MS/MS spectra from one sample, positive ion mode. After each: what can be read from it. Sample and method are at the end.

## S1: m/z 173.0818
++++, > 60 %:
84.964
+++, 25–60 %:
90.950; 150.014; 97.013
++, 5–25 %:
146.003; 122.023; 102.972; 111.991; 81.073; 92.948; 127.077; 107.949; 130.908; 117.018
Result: Mass differences fit CH2O2 to 127.077, C4H8 to 117.018. No confident formula. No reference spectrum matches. Eluted at 10.5 min.

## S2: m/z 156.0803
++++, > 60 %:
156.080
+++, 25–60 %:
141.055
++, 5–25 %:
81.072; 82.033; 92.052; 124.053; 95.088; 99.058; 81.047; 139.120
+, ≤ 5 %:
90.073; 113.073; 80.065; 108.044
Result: Ion formula probably C11H10N+. Possibly formed in the source. Eluted at 2.5 min.

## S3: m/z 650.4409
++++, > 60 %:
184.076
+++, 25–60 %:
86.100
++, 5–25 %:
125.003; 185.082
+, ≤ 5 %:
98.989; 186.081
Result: Tentatively the lipid PC 25:1;O (C33H65NO9P, [M]+). Eluted at 8.8 min.

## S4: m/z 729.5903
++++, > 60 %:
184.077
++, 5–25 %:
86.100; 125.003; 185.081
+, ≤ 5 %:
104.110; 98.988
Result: Likely the lipid SM 36:2;O2 (C41H81N2O6P, [M+H]+). A better scan would help confirm this. Eluted at 5.1 min.

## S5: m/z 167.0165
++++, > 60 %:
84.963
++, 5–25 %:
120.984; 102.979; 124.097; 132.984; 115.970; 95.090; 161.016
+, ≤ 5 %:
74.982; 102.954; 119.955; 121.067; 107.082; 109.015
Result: Reads as inorganic or metal-containing ion. Eluted at 9.6 min.

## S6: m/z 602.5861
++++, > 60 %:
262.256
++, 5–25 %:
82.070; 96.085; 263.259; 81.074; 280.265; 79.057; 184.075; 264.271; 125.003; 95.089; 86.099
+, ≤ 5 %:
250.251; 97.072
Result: Main product ions: 280.265 C18H34NO+, 264.271 C18H34N+, 250.251 C17H32N+. Ion formula probably C40H76NO2+. Some main peaks are unassigned, so the spectrum may be mixed. Eluted at 6.9 min.

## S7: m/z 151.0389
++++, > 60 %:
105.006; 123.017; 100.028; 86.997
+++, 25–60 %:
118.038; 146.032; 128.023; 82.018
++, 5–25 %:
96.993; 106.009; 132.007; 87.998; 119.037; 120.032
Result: Ion formula probably C8H7O3+. This ion alone may not settle the call. Some main peaks are unassigned, so the spectrum may be mixed. Eluted at 0.3 min.

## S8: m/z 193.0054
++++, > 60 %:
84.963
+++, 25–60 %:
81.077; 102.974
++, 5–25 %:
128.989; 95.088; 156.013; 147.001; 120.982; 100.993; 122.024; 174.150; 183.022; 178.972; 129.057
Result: Mass differences fit CH2O2 to 147.001, CH2O2 + H2O to 128.989. No confident formula. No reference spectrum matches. Eluted at 0.4 min.

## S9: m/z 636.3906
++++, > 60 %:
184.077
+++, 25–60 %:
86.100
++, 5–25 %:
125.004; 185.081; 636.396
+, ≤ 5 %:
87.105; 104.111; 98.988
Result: Ion formula probably C31H59NO10P+. Eluted at 8.8 min.

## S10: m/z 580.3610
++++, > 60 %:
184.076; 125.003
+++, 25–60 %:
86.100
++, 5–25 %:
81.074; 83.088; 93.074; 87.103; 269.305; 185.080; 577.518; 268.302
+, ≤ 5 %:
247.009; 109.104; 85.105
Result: Ion C28H55NO9P+, likely [M+H]+ of C28H54NO9P; structure open. Likely class: Glycerophospholipids. Eluted at 7.8 min.

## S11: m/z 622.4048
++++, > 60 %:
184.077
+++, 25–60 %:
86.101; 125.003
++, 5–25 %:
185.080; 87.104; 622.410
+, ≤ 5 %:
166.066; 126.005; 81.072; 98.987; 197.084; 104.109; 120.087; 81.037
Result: Tentatively the lipid PC 23:1;O (C31H60NO9P, [M+H]+). Eluted at 3.8 min.

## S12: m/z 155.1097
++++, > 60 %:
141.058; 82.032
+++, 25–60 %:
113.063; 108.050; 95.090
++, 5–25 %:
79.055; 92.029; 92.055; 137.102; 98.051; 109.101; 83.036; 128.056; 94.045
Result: Mass differences fit C3H6 to 113.063. No confident formula. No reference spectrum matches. Eluted at 2.5 min.

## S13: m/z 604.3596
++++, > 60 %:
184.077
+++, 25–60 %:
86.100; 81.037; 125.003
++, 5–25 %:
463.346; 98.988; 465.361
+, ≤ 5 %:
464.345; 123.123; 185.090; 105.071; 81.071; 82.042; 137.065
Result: Ion formula probably C28H56NNaO9P+. This ion alone may not settle the call. Eluted at 3.8 min.

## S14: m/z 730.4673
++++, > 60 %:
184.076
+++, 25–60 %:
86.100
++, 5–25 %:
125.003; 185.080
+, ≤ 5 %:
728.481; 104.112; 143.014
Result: Ion C38H69NO10P+, likely [M+H]+ of C38H68NO10P; structure open. Likely class: Glycerophospholipids. Eluted at 3.9 min.

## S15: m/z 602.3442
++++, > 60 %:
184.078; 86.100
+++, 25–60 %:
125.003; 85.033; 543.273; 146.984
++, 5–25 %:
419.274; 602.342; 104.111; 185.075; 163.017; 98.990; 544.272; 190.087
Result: Mass differences fit C3H9N to 543.273. Ion formula probably C30H53NO9P+. A better scan would help confirm this. Some main peaks are unassigned, so the spectrum may be mixed. Eluted at 8.8 min.

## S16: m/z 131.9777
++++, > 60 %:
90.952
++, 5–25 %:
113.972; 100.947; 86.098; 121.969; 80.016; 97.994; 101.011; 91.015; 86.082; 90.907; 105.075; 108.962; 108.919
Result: Reads as inorganic or metal-containing ion. A better scan would help confirm this. Eluted at 9.5 min.

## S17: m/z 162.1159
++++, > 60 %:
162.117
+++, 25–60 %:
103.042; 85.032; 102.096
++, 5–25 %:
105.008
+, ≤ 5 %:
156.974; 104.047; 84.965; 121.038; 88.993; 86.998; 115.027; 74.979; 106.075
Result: Mass differences fit C3H9N to 103.042, C2H4O2 to 102.096. No confident formula. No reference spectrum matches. Eluted at 0.3 min.

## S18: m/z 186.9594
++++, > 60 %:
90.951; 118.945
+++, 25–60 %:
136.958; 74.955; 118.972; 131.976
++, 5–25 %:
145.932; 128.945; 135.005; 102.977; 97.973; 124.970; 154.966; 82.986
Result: Reads as inorganic or metal-containing ion. A better scan would help confirm this. Eluted at 10.1 min.

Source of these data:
Sample origin: Mus musculus
Instrument: maXis
Sample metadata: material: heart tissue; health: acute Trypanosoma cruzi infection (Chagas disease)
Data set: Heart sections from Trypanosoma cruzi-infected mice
